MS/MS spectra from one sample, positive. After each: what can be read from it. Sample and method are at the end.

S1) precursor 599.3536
107.081,57 133.100,55(C10H13+) 181.011,105 199.022,352 217.032,999
218.033,67 309.202,71(C16H30NaO4+) 365.313,109 366.326,63 405.245,50
423.319,692(C27H44NaO2+) 424.324,260 425.333,61 599.351,352(C33H52NaO8+ (precursor))
Assignment: Ion C33H52NaO8+, likely [M+Na]+ of C33H52O8; structure open. RT 403 s.
Structure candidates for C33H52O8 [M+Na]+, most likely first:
- calcidiol 25-O-(beta-glucuronide), C=C1CCC(O)CC1=CC=C1CCCC2(C)C1CCC2C(C)CCCC(C)(C)OC1OC(C(=O)O)C(O)C(O)C1O 0.15
- calcidiol 3-O-(beta-glucuronide), C=C1CCC(OC2OC(C(=O)O)C(O)C(O)C2O)CC1=CC=C1CCCC2(C)C1CCC2C(C)CCCC(C)(C)O 0.09
- 1-Hydroxyvitamin D3 3-glucopyranoside, C=C1C(=CC=C2CCCC3(C)C2CCC3C(C)CCCC(C)C)CC(OC2OC(C(=O)O)C(O)C(O)C2O)CC1O 0.04
- C=C1CC(O)CCC1=CC=C1CCCC2(C)C1CCC2C(C)CCCC(C)(C)OC1OC(C(=O)O)C(O)C(O)C1O 0.03
- none of these 0.69

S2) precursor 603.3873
140.067,39 157.010,27 163.002,53 181.012,46 199.020,999(C6H8NaO6+)
200.023,109 201.023,31 217.032,69 427.352,294(C27H48NaO2+) 428.354,52
469.348,21 603.386,609(C33H56NaO8+ (precursor))
Assignment: Ion C33H56NaO8+, likely [M+Na]+ of C33H56O8; structure open. Likely class: Steroids and steroid derivatives. RT 382 s.

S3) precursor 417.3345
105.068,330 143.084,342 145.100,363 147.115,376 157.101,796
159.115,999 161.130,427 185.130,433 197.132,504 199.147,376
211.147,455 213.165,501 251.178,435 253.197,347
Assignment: Ion formula C27H45O3+; adduct and structure open. RT 308 s.

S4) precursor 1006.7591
377.284,106(C27H37O+) 409.305,168 413.304,140(C27H41O3+) 423.320,86 427.320,223(C28H43O3+)
441.335,554(C29H45O3+) 442.335,173 445.332,138(C28H45O4+) 459.344,999(C29H47O4+) 460.347,292
477.357,335(C29H49O5+) 478.357,106 512.392,200 517.350,632
Assignment: Ion C58H104NO12+, likely [2M+NH4]+ of C29H50O6; structure open. Another ion of the same compound would help confirm this. RT 343 s.

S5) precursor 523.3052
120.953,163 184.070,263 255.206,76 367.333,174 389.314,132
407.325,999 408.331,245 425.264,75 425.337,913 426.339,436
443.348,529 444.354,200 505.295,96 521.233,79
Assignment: Ion C27H48NaO6S+, likely [M+Na]+ of C27H48O6S; structure open. Some main peaks are unassigned, so the spectrum may be mixed. RT 365 s.

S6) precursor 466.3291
104.106,706(C5H14NO+) 105.073,54 105.107,61 124.998,171(C2H6O4P+) 147.117,167(C11H15+)
173.132,67(C13H17+) 184.073,999(C5H15NO4P+) 185.074,114 185.131,56(C14H17+) 213.164,72(C16H21+)
253.193,104 255.208,76(C19H27+) 397.307,63(C20H46O5P+ loss of C3H3NO) 466.329,229(C23H49NO6P+ (precursor))
Assignment: A weak lead: LPC O-15:1, C23H48NO6P, [M+H]+. RT 333 s.

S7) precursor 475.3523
139.086,303(C7H11N2O+) 159.116,116(C12H15+) 167.118,224(C9H15N2O+) 169.132,119(C9H17N2O+) 185.133,83(C14H17+)
187.148,78(C14H19+) 253.195,84(C19H25+) 295.242,321(C22H31+) 296.247,80 311.211,116
313.227,103(C20H29N2O+) 421.319,999(C28H41N2O+ loss of 3 H2O) 422.324,318 439.324,87
Assignment: Best ion formula, uncertain: C28H47N2O4+. RT 315 s.

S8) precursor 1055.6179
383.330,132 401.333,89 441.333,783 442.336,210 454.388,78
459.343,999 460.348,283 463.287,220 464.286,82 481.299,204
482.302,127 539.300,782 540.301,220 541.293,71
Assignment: Best ion formula, uncertain: C54H96NaO14S2+. RT 321 s.

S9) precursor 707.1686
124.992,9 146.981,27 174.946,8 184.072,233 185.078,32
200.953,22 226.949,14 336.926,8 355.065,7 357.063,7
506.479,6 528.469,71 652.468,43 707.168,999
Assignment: Reads as siloxane background ion. This scan alone may not settle the call. RT 514 s.

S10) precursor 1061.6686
237.079,115(C9H17O5S+) 367.335,264(C27H43+) 379.335,341 385.349,144 397.341,371
398.353,118 415.359,343 477.304,480 478.307,165 495.312,999
496.316,316 497.307,95 517.347,249 619.383,138
Assignment: Ion C56H101O14S2+, likely [2M+H]+ of C28H50O7S; structure open. Another ion of the same compound would help confirm this. RT 340 s.

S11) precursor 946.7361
379.298,81(C27H39O+) 393.315,124(C28H41O+) 397.309,119(C27H41O2+) 411.324,602(C28H43O2+) 412.328,182
415.319,126(C27H43O3+) 429.334,999(C28H45O3+) 430.337,298 447.344,254(C28H47O4+) 448.349,76
465.354,50 482.381,156 483.386,47 487.338,168
Assignment: Ion C56H100NO10+, likely [2M+NH4]+ of C28H48O5; structure open. Likely class: Steroids and steroid derivatives. Another ion of the same compound would help confirm this. RT 348 s.

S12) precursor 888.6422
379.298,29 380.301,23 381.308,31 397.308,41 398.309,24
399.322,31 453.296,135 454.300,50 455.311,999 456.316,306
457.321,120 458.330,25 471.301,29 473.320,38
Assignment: Best ion formula, uncertain: C54H88NaO8+. The selected precursor is its M+1 isotope peak. RT 364 s.

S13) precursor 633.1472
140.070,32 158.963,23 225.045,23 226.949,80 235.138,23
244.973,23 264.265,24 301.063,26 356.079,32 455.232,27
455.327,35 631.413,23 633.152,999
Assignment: Reads as siloxane background ion. This scan alone may not settle the call. RT 489 s.

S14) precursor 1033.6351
363.302,45(C27H39+) 365.319,567(C27H41+) 366.322,166 381.311,55(C27H41O+) 383.328,999(C27H43O+)
384.332,258 399.326,70 401.339,469(C27H45O2+) 402.343,143 419.349,60(C27H47O3+)
463.285,215 464.290,63 481.295,450 482.301,122
Assignment: Best ion formula, uncertain: C54H97O14S2+. RT 315 s.

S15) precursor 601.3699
181.009,91(C6H6NaO5+) 199.020,999(C6H8NaO6+) 200.022,158 217.029,776 253.197,91(C19H25+)
423.322,738 424.285,140 424.320,174 425.336,356(C27H46NaO2+) 426.334,117
443.339,189(C25H47O6+) 444.350,121 599.365,230 601.370,438(C33H54NaO8+ (precursor))
Assignment: Best ion formula, uncertain: C33H54NaO8+. This scan alone may not settle the call. RT 411 s.

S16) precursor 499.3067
147.117,294(C11H15+) 159.115,493(C12H15+) 187.146,290(C14H19+) 199.149,343 213.163,444(C16H21+)
215.179,394(C16H23+) 227.179,295(C17H23+) 255.210,346(C19H27+) 363.299,349 365.316,907
381.311,278 383.331,757(C24H47OS+) 463.288,999(C27H43O4S+ loss of 2 H2O) 464.289,352
Assignment: Best ion formula, uncertain: C27H47O6S+. Likely class: Steroids and steroid derivatives. RT 320 s.

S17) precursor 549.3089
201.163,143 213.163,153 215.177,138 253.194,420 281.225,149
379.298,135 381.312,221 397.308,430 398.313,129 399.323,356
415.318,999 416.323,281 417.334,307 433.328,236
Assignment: Ion C27H49O9S+, likely [M+H]+ of C27H48O9S; structure open. Some main peaks are unassigned, so the spectrum may be mixed. RT 288 s.

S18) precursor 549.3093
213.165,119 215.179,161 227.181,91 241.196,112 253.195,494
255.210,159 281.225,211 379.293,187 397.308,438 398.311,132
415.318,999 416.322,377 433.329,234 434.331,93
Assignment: Ion formula C27H49O9S+; adduct and structure open. This scan alone may not settle the call. Some main peaks are unassigned, so the spectrum may be mixed. RT 322 s.

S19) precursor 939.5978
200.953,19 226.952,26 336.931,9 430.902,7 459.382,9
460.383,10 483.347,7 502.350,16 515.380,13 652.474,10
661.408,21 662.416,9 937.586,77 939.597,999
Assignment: Best ion formula, uncertain: C51H88O13P+. This scan alone may not settle the call. RT 515 s.

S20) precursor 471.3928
135.000,40 158.964,67 187.082,62 188.090,65 189.095,57
200.952,236 444.391,47 453.270,52 453.382,999(C30H49N2O+ loss of H2O) 454.385,307
455.397,81 469.253,34 469.295,46 469.331,62
Assignment: Best ion formula, uncertain: C30H51N2O2+. RT 516 s.

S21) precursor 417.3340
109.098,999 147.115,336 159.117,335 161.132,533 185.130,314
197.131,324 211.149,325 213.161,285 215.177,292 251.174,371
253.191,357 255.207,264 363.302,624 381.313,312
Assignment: Ion formula C27H45O3+; adduct and structure open. Some main peaks are unassigned, so the spectrum may be mixed. RT 318 s.

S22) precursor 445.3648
111.117,102(C8H15+) 121.104,101 139.076,90(C8H11O2+) 163.081,94 163.114,223
165.090,999(C10H13O2+) 166.088,141 177.089,182 192.115,88 205.124,286(C13H17O2+)
219.138,112(C14H19O2+) 327.235,86 443.293,108 445.364,90(C29H49O3+ (precursor))
Assignment: Best ion formula, uncertain: C29H49O3+. RT 455 s.

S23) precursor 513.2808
121.099,38 135.000,36 145.104,61 157.013,42(C6H5O5+) 162.996,91
181.010,105(C6H6NaO5+) 199.021,999(C6H8NaO6+) 200.024,99 201.025,39 253.194,43
337.248,727(C22H34NaO+) 338.245,62 415.304,45 513.275,169
Assignment: Best ion formula, uncertain: C28H42NaO7+. RT 378 s.

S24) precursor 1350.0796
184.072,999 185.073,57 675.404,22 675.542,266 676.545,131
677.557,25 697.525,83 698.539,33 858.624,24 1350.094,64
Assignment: Best ion formula, uncertain: C74H151N4O12P2+. RT 476 s.

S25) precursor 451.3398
145.101,436(C11H13+) 147.118,303(C11H15+) 159.115,335(C12H15+) 171.117,363(C13H15+) 199.148,467(C15H19+)
201.165,353(C15H21+) 213.165,580(C16H21+) 225.164,254(C17H21+) 227.180,476(C17H23+) 253.193,999
255.212,253 281.221,533 379.296,263(C27H39O+ loss of H8O4) 413.305,421
Assignment: Best ion formula, uncertain: C27H47O5+. This scan alone may not settle the call. RT 302 s.

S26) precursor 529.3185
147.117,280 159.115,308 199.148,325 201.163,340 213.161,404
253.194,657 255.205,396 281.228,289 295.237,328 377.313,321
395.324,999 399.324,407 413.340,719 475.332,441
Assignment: Ion formula C28H49O7S+; adduct and structure open. Some main peaks are unassigned, so the spectrum may be mixed. RT 308 s.

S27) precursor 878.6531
359.272,134(C27H35+) 360.274,39 377.281,999(C27H37O+) 378.286,276 379.290,47
395.292,559(C27H39O2+) 396.296,165 397.299,28 413.303,190(C27H41O3+) 414.306,51
429.305,22 448.339,25 453.296,86(C29H41O4+) 471.309,79(C29H43O5+)
Assignment: [2M+NH4]+ of C27H42O4; best candidate, uncertain: CC(CCCC(C)C1CCC2C3C(O)CC4=CC(=O)CCC4(C)C3CCC12C)C(=O)O. Another ion of the same compound would help confirm this. RT 354 s.

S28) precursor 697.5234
146.979,369 158.969,165 184.071,452 200.948,174 264.270,245(C18H34N+)
360.324,328 514.461,999 515.465,371 516.478,353 528.478,132
638.448,576(C34H66NNaO6P+ loss of C3H9N) 639.460,180 640.464,188(C34H68NNaO6P+ loss of C3H7N) 641.471,119
Assignment: A weak lead: SM 32:1;O2, C37H75N2O6P, [M+Na]+. RT 504 s.

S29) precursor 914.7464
363.303,318(C27H39+) 364.307,99 381.313,448(C27H41O+) 382.316,125 395.329,144(C28H43O+)
399.323,201(C27H43O2+) 413.339,533(C28H45O2+) 414.342,135 417.334,119(C27H45O3+) 431.347,85
449.361,92(C28H49O4+) 466.387,90(C28H52NO4+) 467.312,74(C30H43O4+) 471.343,999(C30H47O4+)
Assignment: Best ion formula, uncertain: C56H100NO8+. Another ion of the same compound would help confirm this. RT 390 s.

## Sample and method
Source given for the study: animalia
MS platform: maXis
Preparation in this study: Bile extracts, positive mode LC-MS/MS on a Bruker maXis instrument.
Material: bile
Method: positive mode LC-MS/MS, maXis
Study: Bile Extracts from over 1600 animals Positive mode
Keywords: Bile Acids, Animals, Bile Salts
